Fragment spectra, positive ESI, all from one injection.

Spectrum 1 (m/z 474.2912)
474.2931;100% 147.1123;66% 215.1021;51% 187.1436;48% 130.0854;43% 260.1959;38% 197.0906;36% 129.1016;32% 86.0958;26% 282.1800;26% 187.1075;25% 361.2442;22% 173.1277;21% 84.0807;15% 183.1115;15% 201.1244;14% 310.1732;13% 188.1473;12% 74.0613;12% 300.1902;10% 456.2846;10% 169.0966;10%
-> Low-mass fragments fit 173.1277 C8H17N2O2+, 169.0966 C8H13N2O2+, 130.0854 C6H12NO2+, 86.0958 C5H12N+, 84.0807 C5H10N+. Commonly read as 86.0958 (leucine or isoleucine immonium), 84.0807 (lysine or pipecolate immonium), though other structures fit. RT = 1.6 min

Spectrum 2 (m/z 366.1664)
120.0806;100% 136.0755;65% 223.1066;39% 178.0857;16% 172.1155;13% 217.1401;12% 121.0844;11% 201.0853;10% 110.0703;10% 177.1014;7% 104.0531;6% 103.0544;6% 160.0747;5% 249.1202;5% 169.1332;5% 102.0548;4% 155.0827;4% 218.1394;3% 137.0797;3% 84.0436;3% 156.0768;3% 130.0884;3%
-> Low-mass fragments fit 136.0755 C8H10NO+, 110.0703 C5H8N3+. Commonly read as 136.0755 (tyrosine immonium), though other structures fit. RT = 1.6 min

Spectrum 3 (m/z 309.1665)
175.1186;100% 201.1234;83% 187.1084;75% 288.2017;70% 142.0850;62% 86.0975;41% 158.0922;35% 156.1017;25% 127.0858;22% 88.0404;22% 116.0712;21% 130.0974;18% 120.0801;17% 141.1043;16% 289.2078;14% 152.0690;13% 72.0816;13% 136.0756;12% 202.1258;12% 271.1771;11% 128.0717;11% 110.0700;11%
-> Low-mass fragments fit 127.0858 C6H11N2O+, 110.0700 C5H8N3+. RT = 1.7 min

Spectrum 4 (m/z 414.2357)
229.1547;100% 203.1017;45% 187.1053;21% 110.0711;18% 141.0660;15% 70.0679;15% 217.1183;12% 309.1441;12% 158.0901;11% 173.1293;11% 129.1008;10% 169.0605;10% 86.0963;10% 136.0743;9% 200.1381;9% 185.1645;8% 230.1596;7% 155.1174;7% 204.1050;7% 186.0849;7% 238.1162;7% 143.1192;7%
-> Low-mass fragments fit 155.1174 C8H15N2O+, 86.0963 C5H12N+. RT = 1.7 min

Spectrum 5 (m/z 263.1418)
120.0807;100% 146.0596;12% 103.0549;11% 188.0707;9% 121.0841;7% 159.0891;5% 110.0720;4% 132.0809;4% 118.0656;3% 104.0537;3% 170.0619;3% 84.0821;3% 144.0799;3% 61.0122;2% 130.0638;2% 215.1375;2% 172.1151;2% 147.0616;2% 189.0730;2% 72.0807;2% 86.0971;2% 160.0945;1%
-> Best ion formula, uncertain: C11H23N2O3S+. The call may need more than this one scan. RT = 1.7 min.
Possible structures for C11H22N2O3S [M+H]+ (probability): Leu-met, CSCCC(NC(=O)C(N)CC(C)C)C(=O)O, p=9%; H-Ile-Met-OH, CCC(C)C(N)C(=O)NC(CCSC)C(=O)O, p=3%; something else, p=88%

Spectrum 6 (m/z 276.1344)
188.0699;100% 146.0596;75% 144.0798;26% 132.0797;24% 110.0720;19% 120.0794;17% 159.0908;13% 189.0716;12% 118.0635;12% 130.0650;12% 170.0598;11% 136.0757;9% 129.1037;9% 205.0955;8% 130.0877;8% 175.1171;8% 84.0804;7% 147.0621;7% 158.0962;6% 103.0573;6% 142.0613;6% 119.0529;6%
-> [M+H]+ of C14H17N3O3; a weak lead is Alanyl-tryptophan, CC(N)C(=O)NC(Cc1c[nH]c2ccccc12)C(=O)O or something close to it. Likely class: Carboxylic acids and derivatives. RT = 1.8 min.
Possible structures for C14H17N3O3 [M+H]+ (probability): Alanyl-tryptophan, CC(N)C(=O)NC(Cc1c[nH]c2ccccc12)C(=O)O, p=69%; something else, p=31%
Peaks: 84.0804 C5H10N+; 118.0635 C8H8N+; 130.0650 C9H8N+; 132.0797 C9H10N+; 136.0757 C8H10NO+; 144.0798 C10H10N+; 146.0596 C9H8NO+; 158.0962 C11H12N+; 159.0908 C10H11N2+; 170.0598 C11H8NO+; 188.0699 C11H10NO2+ loss of C3H8N2O; 205.0955 C11H13N2O2+ loss of C3H5NO

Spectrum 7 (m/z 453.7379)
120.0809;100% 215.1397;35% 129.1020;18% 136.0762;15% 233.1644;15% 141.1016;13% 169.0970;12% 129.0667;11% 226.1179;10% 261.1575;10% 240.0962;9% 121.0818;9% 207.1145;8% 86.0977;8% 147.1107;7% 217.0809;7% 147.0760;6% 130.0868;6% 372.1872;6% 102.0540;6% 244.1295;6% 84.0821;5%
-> Low-mass fragments fit 147.0760 C5H11N2O3+, 141.1016 C7H13N2O+, 102.0540 C4H8NO2+. RT = 1.9 min

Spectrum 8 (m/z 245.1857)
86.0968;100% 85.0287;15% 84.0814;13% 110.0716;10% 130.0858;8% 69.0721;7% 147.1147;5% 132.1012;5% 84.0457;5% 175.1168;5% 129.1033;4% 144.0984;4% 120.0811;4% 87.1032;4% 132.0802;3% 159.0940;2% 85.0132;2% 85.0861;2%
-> Ion C12H25N2O3+, likely [M+H]+ of C12H24N2O3; structure open. Likely class: Carboxylic acids and derivatives. This scan alone may not settle the call. RT = 1.9 min.
Peaks: 85.0287 C4H5O2+; 86.0968 C5H12N+; 130.0858 C6H12NO2+; 132.1012 C6H14NO2+

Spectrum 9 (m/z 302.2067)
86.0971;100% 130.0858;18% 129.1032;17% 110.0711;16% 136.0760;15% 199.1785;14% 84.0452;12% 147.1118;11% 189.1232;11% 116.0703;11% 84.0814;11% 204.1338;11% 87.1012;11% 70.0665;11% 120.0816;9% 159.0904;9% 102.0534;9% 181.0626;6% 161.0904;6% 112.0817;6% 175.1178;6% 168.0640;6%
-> Ion formula C14H28N3O4+; adduct and structure open. This scan alone may not settle the call. RT = 2.0 min

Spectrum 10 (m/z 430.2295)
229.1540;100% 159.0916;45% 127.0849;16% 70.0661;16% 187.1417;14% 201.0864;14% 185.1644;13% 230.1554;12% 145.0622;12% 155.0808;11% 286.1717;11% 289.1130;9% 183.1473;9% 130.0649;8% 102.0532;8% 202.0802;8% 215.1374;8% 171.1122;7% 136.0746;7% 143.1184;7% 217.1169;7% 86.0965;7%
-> Low-mass fragments fit 171.1122 C8H15N2O2+, 155.0808 C7H11N2O2+, 130.0649 C9H8N+, 86.0965 C5H12N+. RT = 2.1 min

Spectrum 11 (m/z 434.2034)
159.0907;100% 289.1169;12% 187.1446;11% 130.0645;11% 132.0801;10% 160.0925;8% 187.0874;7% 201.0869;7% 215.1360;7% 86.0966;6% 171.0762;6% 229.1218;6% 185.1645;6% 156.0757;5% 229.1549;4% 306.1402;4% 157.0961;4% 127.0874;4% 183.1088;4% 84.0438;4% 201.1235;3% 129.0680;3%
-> Low-mass fragments fit 159.0907 C10H11N2+, 132.0801 C9H10N+, 130.0645 C9H8N+, 86.0966 C5H12N+. Commonly read as 159.0907 (tryptophan immonium), though other structures fit. Ranked ion formulas (unconfirmed): C23H29N3NaO4+ (87% of fragment height). RT = 2.1 min

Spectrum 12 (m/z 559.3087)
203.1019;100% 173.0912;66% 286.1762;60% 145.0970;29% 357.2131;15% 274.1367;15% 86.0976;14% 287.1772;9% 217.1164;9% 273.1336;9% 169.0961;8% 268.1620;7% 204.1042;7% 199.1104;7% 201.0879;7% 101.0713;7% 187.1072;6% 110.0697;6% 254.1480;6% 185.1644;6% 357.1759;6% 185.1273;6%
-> Ion C24H43N6O9+, likely [M+H]+ of C24H42N6O9; structure open. Likely class: Polypeptides. RT = 2.1 min.
Peaks: 101.0713 C4H9N2O+; 110.0697 C5H8N3+; 145.0970 C6H13N2O2+; 169.0961 C8H13N2O2+; 173.0912 C7H13N2O3+; 185.1273 C9H17N2O2+; 185.1644 C10H21N2O+; 187.1072 C8H15N2O3+; 199.1104 C14H15O+; 201.0879 C9H9N6+; 217.1164 C9H17N2O4+; 254.1480 C12H20N3O3+; 273.1336 C14H17N4O2+; 274.1367 C9H18N6O4+•; 357.1759 C15H25N4O6+; 357.2131 C18H31NO6+•

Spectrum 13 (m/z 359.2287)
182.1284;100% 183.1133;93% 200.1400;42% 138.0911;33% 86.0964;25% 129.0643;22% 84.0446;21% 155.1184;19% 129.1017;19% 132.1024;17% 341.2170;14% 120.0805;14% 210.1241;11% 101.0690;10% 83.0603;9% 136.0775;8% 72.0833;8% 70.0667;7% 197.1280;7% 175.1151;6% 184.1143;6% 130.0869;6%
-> [M+H]+ of C16H30N4O5; a weak lead is Gln-Val-Leu, CC(C)CC(NC(=O)C(NC(=O)C(N)CCC(N)=O)C(C)C)C(=O)O or something close to it. RT = 2.2 min.
Possible structures for C16H30N4O5 [M+H]+ (probability): Gln-Val-Leu, CC(C)CC(NC(=O)C(NC(=O)C(N)CCC(N)=O)C(C)C)C(=O)O, p=37%; Gln-Val-Ile, CCC(C)C(NC(=O)C(NC(=O)C(N)CCC(N)=O)C(C)C)C(=O)O, p=11%; something else, p=52%
Peaks: 83.0603 C4H7N2+; 84.0446 C4H6NO+; 86.0964 C5H12N+; 129.0643 C5H9N2O2+; 138.0911 C8H12NO+; 182.1284 C9H16N3O+; 197.1280 C10H17N2O2+; 210.1241 C12H18O3+•; 341.2170 C16H29N4O4+ loss of H2O

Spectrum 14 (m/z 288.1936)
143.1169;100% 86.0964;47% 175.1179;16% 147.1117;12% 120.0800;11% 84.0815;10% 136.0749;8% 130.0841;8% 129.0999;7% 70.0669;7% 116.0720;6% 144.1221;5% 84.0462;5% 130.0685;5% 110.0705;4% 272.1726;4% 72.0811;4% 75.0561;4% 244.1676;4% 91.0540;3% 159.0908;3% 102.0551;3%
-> Low-mass fragments fit 136.0749 C8H10NO+, 86.0964 C5H12N+. Commonly read as 86.0964 (leucine or isoleucine immonium), though other structures fit. RT = 2.2 min

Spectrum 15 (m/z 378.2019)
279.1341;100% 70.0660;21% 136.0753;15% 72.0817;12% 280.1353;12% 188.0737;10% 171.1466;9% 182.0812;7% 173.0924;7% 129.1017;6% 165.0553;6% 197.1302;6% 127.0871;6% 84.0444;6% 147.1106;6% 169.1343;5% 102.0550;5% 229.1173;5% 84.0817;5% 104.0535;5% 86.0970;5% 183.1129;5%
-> Ion C19H28N3O5+, likely [M+H]+ of C19H27N3O5; structure open. This scan alone may not settle the call. RT = 2.2 min.
Possible structures for C19H27N3O5 [M+H]+ (probability): Val-Pro-Tyr, CC(C)C(N)C(=O)N1CCCC1C(=O)NC(Cc1ccc(O)cc1)C(=O)O, p=38%; Val-Tyr-Pro, CC(C)C(N)C(=O)NC(Cc1ccc(O)cc1)C(=O)N1CCCC1C(=O)O, p=6%; Pro-Val-Tyr, CC(C)C(NC(=O)C1CCCN1)C(=O)NC(Cc1ccc(O)cc1)C(=O)O, p=3%; Pro-Tyr-Val, CC(C)C(NC(=O)C(Cc1ccc(O)cc1)NC(=O)C1CCCN1)C(=O)O, p=3%; something else, p=50%
Peaks: 84.0444 C4H6NO+; 102.0550 C4H8NO2+; 136.0753 C8H10NO+; 229.1173 C10H17N2O4+; 279.1341 C17H17N3O+•

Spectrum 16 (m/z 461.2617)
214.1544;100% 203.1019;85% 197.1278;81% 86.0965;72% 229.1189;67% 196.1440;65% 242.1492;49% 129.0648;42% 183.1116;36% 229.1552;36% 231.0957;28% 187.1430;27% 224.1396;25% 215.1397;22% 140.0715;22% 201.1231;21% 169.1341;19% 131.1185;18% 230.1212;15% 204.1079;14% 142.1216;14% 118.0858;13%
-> Best ion formula, uncertain: C20H37N4O8+. RT = 2.2 min.
Possible structures for C20H36N4O8 [M+H]+ (probability): CC(C)CC(N)C(=O)NC(C(=O)NC(CCC(=O)O)C(=O)NC(C(=O)O)C(C)C)C(C)O (in silico), p=11%; CCC(C)C(N)C(=O)NC(C(=O)NC(CCC(=O)O)C(=O)NC(C(=O)O)C(C)C)C(C)O (in silico), p=3%; something else, p=86%
Peaks: 86.0965 C5H12N+; 118.0858 C5H12NO2+; 129.0648 C5H9N2O2+; 142.1216 C8H16NO+; 183.1116 C9H15N2O2+; 187.1430 C9H19N2O2+; 196.1440 C10H18N3O+; 197.1278 C10H17N2O2+; 201.1231 C9H17N2O3+; 203.1019 C8H15N2O4+; 214.1544 C10H20N3O2+; 215.1397 C13H17N3+•; 224.1396 C13H20O3+•; 229.1189 C13H15N3O+•; 229.1552 C14H19N3+•; 231.0957 C9H15N2O5+; 242.1492 C11H20N3O3+

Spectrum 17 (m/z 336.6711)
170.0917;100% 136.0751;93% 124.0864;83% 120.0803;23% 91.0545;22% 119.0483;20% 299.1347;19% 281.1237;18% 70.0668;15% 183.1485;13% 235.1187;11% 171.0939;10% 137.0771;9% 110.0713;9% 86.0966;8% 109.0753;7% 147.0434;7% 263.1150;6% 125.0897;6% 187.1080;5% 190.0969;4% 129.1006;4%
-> Low-mass fragments fit 136.0751 C8H10NO+, 124.0864 C6H10N3+, 109.0753 C6H9N2+, 86.0966 C5H12N+. Commonly read as 136.0751 (tyrosine immonium), though other structures fit. RT = 2.3 min

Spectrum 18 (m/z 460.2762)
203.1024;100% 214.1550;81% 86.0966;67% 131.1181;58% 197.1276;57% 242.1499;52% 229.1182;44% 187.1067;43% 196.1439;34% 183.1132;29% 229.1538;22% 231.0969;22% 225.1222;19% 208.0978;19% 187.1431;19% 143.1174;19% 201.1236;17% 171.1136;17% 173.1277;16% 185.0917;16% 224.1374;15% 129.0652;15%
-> Best ion formula, uncertain: C20H38N5O7+. RT = 2.3 min.
Peaks: 86.0966 C5H12N+; 129.0652 C5H9N2O2+; 131.1181 C6H15N2O+; 143.1174 C7H15N2O+; 173.1277 C8H17N2O2+; 185.0917 C8H13N2O3+; 187.1067 C8H15N2O3+; 187.1431 C9H19N2O2+; 196.1439 C10H18N3O+; 197.1276 C10H17N2O2+; 203.1024 C8H15N2O4+; 208.0978 C14H12N2+•; 224.1374 C11H18N3O2+; 225.1222 C11H17N2O3+; 229.1538 C11H21N2O3+; 231.0969 C9H15N2O5+

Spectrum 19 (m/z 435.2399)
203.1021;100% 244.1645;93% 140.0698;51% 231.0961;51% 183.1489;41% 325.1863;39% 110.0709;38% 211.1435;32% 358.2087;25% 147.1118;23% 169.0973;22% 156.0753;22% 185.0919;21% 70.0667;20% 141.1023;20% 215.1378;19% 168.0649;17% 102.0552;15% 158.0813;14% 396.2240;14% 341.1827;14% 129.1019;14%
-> Reads as magnesium adduct ion (MgC15H38N3O8Na+). RT = 2.3 min

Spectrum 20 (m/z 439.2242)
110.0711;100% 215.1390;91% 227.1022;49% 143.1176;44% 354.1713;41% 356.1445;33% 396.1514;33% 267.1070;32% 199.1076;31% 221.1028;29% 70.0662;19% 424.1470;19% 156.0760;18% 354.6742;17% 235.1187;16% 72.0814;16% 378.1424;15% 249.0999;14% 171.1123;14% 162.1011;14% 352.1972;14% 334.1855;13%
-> Low-mass fragments fit 162.1011 C9H12N3+, 156.0760 C6H10N3O2+, 143.1176 C7H15N2O+. RT = 2.3 min

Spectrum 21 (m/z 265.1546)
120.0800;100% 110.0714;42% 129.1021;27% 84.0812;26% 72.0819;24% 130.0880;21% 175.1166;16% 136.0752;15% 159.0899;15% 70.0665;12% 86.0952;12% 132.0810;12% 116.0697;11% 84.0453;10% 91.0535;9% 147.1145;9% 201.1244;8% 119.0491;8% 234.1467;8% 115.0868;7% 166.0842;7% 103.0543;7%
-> [M+H]+ of C14H20N2O3; a weak lead is Phenamide, CC(C)(N)CC(=O)NC(Cc1ccccc1)C(=O)O or something close to it. Likely class: Carboxylic acids and derivatives. This scan alone may not settle the call. RT = 2.3 min.
Peaks: 84.0812 C5H10N+; 86.0952 C5H12N+; 91.0535 C7H7+; 103.0543 C8H7+; 115.0868 C5H11N2O+; 116.0697 C5H10NO2+; 119.0491 C8H7O+; 132.0810 C9H10N+; 136.0752 C8H10NO+; 159.0899 C10H11N2+

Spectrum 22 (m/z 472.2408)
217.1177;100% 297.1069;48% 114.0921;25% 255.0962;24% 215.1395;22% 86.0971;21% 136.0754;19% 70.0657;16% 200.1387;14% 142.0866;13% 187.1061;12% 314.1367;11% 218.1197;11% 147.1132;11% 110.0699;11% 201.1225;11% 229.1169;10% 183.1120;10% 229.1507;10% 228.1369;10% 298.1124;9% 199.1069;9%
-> Ion C20H34N5O8+, likely [M+H]+ of C20H33N5O8; structure open. RT = 2.3 min.
Possible structures for C20H33N5O8 [M+H]+ (probability): CC(=O)NC(C(=O)NC(CC(N)=O)C(=O)N1CCCC1C(=O)NC(C(=O)O)C(C)O)C(C)C (in silico), p=17%; something else, p=83%
Peaks: 70.0657 C4H8N+; 110.0699 C5H8N3+; 136.0754 C8H10NO+; 183.1120 C9H15N2O2+; 187.1061 C8H15N2O3+; 199.1069 C9H15N2O3+; 200.1387 C9H18N3O2+; 201.1225 C9H17N2O3+; 215.1395 C13H17N3+•; 217.1177 C9H17N2O4+; 228.1369 C15H18NO+; 229.1169 C10H17N2O4+; 255.0962 C11H15N2O5+; 297.1069 C13H17N2O6+; 314.1367 C18H20NO4+

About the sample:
Sample origin: Mus musculus
MS platform: impact
Study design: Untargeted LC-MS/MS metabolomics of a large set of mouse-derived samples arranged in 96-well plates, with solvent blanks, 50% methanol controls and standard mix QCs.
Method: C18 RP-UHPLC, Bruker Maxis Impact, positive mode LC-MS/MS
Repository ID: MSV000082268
